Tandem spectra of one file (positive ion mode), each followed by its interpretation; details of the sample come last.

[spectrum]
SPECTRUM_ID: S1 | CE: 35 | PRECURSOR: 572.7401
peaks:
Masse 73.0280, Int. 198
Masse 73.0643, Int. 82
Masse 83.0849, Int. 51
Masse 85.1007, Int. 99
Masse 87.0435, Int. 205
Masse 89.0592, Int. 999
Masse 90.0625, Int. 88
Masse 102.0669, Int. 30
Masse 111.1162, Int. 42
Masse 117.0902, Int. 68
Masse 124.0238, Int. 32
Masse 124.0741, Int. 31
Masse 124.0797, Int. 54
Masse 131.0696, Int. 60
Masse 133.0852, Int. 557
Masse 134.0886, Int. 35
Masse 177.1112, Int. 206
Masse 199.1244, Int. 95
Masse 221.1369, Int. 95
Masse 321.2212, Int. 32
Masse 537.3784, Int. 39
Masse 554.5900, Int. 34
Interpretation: No confident formula. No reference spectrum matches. Observed at 2.1 min.

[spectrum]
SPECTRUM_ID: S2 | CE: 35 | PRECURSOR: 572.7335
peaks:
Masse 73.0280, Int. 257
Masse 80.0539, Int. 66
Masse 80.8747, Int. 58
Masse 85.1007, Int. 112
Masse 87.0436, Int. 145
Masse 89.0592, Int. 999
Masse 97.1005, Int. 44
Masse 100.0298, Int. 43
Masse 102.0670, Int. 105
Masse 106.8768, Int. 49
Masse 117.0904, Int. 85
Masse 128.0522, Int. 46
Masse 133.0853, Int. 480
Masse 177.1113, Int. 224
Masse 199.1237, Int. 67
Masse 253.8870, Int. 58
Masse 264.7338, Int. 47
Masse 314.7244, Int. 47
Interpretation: No confident formula. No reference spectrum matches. The spectrum may be mixed. Observed at 2.1 min.

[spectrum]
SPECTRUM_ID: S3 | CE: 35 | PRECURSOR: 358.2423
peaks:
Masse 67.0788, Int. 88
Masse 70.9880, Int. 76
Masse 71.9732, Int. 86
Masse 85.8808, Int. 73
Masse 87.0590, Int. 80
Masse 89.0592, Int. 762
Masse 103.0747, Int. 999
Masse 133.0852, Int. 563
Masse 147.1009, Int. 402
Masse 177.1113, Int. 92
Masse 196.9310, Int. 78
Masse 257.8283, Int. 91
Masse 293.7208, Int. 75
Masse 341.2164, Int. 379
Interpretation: Likely COCCOCCOCCOCCOCCOCCOCCO (C15H32O8, [M+NH4]+). Likely class: Organooxygen compounds. Estimated probability 0.74. Observed at 2.3 min.
Peak formulas, by exact mass: 89.0592: C4H9O2+; 103.0747: C5H11O2+ (piece *CCOCCOC); 133.0852: C6H13O3+; 147.1009: C7H15O3+ (piece *CCOCCOCCOC); 177.1113: C8H17O4+
Candidates for C15H32O8 [M+NH4]+, with the chance of each: COCCOCCOCCOCCOCCOCCOCCO 74%; something else 26%

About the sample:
Source: Homo sapiens
Instrument: Obitrap ID-X Tribrid
Material: tibial bone
Clinical group: deceased body donor
Method: HILIC, positive ESI, metabolomics
Time: 2-10 days (fresh, pre-placement)
Decomposition stage: Fresh
Dataset: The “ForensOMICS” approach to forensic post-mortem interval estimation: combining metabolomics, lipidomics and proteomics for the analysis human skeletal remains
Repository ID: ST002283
